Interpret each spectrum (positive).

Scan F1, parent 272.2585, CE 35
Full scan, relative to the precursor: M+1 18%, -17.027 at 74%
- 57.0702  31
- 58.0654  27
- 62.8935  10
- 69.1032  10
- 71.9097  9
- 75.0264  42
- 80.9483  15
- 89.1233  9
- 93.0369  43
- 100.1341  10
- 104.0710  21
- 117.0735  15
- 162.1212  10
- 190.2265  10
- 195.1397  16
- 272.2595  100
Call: Ion formula probably C16H34NO2+. It comes off at 9.8 min.

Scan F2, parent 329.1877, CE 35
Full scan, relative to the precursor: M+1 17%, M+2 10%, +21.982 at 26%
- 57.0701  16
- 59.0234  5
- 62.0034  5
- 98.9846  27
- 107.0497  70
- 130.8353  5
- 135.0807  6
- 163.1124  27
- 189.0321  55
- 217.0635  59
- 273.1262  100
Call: Tentatively CCOP(=O)(O)Cc1cc(C(C)(C)C)c(O)c(C(C)(C)C)c1 (C17H29O4P, [M+H]+). Class: Benzene and substituted derivatives. It comes off at 9.8 min.
Peaks: 57.0701 = C4H9+; 98.9846 = H4O4P+; 107.0497 = C7H7O+; 135.0807 = C9H11O+; 163.1124 = C11H15O+; 189.0321 = C7H10O4P+; 217.0635 = C9H14O4P+; 273.1262 = C13H22O4P+ (loss of C4H8)
Candidates for C17H29O4P [M+H]+, with the chance of each: CCOP(=O)(O)Cc1cc(C(C)(C)C)c(O)c(C(C)(C)C)c1 0.55; 2,6-ditert-butyl-4-(dimethoxyphosphorylmethyl)phenol, COP(=O)(Cc1cc(C(C)(C)C)c(O)c(C(C)(C)C)c1)OC 0.04; other 0.41

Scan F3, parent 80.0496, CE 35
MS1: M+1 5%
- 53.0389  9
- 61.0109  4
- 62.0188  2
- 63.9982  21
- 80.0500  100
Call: Ion formula probably C5H6N+. It comes off at 9.8 min.

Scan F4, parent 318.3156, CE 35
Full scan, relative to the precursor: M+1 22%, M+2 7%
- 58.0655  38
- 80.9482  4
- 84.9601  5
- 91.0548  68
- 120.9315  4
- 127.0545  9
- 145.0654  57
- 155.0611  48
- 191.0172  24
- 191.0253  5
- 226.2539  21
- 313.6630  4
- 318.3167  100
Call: [M]+ of C22H40N; probably Benzalkonium, CCCCCCCCCCCCC[N+](C)(C)Cc1ccccc1 or a near isomer. It comes off at 9.8 min.

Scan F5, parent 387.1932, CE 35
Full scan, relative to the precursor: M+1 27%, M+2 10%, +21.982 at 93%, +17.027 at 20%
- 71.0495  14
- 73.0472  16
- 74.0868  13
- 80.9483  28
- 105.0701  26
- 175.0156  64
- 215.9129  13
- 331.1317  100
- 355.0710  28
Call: Ion formula probably C21H27N2O5+. This scan alone may not settle the call. It comes off at 9.8 min.
Peaks: 71.0495 = C4H7O+; 105.0701 = C8H9+; 331.1317 = C17H19N2O5+ (loss of C4H8)

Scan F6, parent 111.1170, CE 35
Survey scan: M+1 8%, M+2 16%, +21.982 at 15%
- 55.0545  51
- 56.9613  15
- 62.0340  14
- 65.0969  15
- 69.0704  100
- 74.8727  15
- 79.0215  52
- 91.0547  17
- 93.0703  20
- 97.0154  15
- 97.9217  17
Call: The ion is C8H15+. This scan alone may not settle the call. It comes off at 9.8 min.

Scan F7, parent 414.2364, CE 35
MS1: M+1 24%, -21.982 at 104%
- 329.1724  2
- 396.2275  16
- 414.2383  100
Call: Likely formula C21H33N3O4 ([M+Na]+, ion C21H33N3NaO4+). Another ion of the same compound would help confirm this. It comes off at 9.8 min.
Peaks: 329.1724 = C16H24N3NaO3+•; 396.2275 = C21H31N3NaO3+ (loss of H2O); 414.2383 = C21H33N3NaO4+ (precursor)

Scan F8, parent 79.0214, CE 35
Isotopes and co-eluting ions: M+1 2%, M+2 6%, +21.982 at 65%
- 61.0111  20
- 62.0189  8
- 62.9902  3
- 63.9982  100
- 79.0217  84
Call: C2H6OS, seen as [M+H]+; assigned to Dimethyl sulfoxide, C[S+](C)[O-]. It comes off at 9.9 min.
Peaks: 61.0111 = C2H5S+ (loss of H2O); 79.0217 = C2H7OS+ (precursor)
Candidates for C2H6OS [M+H]+, with the chance of each: Dimethyl sulfoxide, C[S+](C)[O-] 0.90; other 0.10

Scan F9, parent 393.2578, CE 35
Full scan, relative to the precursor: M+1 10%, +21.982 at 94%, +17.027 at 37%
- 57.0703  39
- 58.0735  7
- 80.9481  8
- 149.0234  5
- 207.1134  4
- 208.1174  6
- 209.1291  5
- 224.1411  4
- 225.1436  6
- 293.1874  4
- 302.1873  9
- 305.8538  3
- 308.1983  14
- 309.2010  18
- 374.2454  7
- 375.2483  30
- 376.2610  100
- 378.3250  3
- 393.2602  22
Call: Ion formula probably C21H34N3O4+. The selected precursor is its M+1 isotope peak. It comes off at 9.9 min.

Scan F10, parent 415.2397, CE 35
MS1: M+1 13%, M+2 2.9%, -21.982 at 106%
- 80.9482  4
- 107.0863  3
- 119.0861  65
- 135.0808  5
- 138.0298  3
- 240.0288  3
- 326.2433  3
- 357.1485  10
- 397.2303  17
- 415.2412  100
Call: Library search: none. No confident formula. Neutral losses: H2O to 397.2303. By mass alone: 135.0808 C9H11O+, 119.0861 C9H11+, 107.0863 C8H11+. It comes off at 9.9 min.

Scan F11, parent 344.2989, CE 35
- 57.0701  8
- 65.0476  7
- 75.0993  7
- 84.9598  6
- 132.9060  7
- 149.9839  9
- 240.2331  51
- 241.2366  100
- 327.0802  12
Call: The ion is C19H39N2O3+. The selected precursor is its M+1 isotope peak. It comes off at 9.9 min.

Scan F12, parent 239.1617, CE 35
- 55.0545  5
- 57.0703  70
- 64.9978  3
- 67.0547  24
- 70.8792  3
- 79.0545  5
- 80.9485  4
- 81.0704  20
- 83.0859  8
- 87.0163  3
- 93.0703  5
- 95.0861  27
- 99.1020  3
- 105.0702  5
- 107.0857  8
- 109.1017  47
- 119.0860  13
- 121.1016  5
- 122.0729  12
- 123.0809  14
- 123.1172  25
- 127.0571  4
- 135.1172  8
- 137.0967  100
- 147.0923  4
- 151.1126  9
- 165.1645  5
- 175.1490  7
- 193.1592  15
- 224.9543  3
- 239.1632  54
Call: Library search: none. No confident formula. By mass alone: 83.0859 C6H11+, 57.0703 C4H9+. The spectrum may be mixed. It comes off at 9.9 min.

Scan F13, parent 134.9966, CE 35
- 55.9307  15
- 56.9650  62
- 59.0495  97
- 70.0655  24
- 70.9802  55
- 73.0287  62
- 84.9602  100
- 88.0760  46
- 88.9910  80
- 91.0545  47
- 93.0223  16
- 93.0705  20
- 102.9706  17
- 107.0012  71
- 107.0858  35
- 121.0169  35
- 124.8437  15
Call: Reads as metal adduct ion. The spectrum may be mixed. It comes off at 9.9 min.

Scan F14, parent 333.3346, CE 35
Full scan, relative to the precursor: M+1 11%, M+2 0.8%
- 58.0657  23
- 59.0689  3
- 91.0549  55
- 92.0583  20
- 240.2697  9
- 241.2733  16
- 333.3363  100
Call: [M]+ of C23H42N; probably Benzyl-dimethyl-tetradecylammonium, CCCCCCCCCCCCCC[N+](C)(C)Cc1ccccc1 or a near isomer. Class: Benzene and substituted derivatives. The selected precursor is its M+1 isotope peak. It comes off at 9.9 min.

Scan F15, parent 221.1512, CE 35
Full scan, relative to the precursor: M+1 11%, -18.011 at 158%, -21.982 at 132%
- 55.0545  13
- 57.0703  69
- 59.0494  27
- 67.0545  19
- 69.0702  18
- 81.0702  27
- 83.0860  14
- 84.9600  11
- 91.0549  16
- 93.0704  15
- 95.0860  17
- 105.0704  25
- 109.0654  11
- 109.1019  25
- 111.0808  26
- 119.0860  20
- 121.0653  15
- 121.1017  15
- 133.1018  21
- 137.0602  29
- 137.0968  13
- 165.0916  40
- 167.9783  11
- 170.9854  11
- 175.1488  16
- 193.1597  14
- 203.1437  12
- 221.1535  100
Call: Likely formula C12H22O2 ([M+Na]+, ion C12H22NaO2+). Another ion of the same compound would help confirm this. It comes off at 9.9 min.
Peaks: 55.0545 = C4H7+; 57.0703 = C4H9+; 59.0494 = C3H7O+; 67.0545 = C5H7+; 69.0702 = C5H9+; 81.0702 = C6H9+; 83.0860 = C6H11+; 91.0549 = C7H7+; 93.0704 = C7H9+; 95.0860 = C7H11+; 105.0704 = C8H9+; 109.0654 = C7H9O+; 109.1019 = C8H13+; 111.0808 = C7H11O+; 119.0860 = C9H11+; 121.1017 = C9H13+; 133.1018 = C10H13+ (loss of C2H9NaO2); 137.0968 = C9H13O+ (loss of C3H9NaO); 221.1535 = C12H22NaO2+ (precursor)

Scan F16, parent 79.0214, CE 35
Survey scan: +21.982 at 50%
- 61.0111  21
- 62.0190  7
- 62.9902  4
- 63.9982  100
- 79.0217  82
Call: Likely Dimethyl sulfoxide, C[S+](C)[O-] (C2H6OS, [M+H]+). This scan alone may not settle the call. It comes off at 9.9 min.
Peaks: 61.0111 = C2H5S+ (loss of H2O); 79.0217 = C2H7OS+ (precursor)
Candidates for C2H6OS [M+H]+, with the chance of each: Dimethyl sulfoxide, C[S+](C)[O-] 0.84; other 0.16

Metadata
Organism: Vibrio cholerae
MS platform: Thermo Fusion Orbitrap
Method: rp pos
Genotype: wild type
Material: bacterial cells
Strain: N16961 background
Sample metadata: sample source: Bacterial origin
Dataset: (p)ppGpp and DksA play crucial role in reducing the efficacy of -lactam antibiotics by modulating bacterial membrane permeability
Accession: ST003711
